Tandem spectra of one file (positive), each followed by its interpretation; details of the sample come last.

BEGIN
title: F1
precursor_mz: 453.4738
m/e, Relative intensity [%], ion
453.473, 100, C29H61N2O+ precursor
186.222, 31, C12H28N+
242.284, 28, C16H36N+
214.252, 22, C14H32N+
243.288, 7, 
187.225, 4, 
215.254, 3, 
285.285, 2, 
158.191, 1, 
244.287, 1, 
398.340, 1, 
229.223, 1, 
399.343, 1, 
END
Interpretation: [M+H]+ of C29H60N2O; probably 1-dodecyl-3-hexadecylurea, CCCCCCCCCCCCCCCCNC(=O)NCCCCCCCCCCCC or a near isomer. Confidence 0.74. Observed at 574 s.
Candidates for C29H60N2O [M+H]+, with the chance of each: 1-dodecyl-3-hexadecylurea, CCCCCCCCCCCCCCCCNC(=O)NCCCCCCCCCCCC: 0.74; not listed: 0.26

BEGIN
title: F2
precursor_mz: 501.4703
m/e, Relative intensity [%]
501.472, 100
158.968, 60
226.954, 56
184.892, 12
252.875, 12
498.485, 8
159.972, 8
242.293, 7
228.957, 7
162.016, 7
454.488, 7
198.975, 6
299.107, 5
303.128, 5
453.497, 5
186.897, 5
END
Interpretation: Tentative composition C31H62N2NaO+. This ion alone may not settle the call. Observed at 575 s.

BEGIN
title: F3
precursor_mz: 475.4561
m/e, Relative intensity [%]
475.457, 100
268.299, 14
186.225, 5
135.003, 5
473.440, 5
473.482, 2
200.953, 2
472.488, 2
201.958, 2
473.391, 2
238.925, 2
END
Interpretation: The ion is C29H60N2NaO+. This ion alone may not settle the call. Observed at 574 s.

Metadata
Source given for the study: animalia
MS platform: maXis
Preparation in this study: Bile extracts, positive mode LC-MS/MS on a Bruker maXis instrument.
This injection: method: positive mode LC-MS/MS, maXis; material: bile
Study: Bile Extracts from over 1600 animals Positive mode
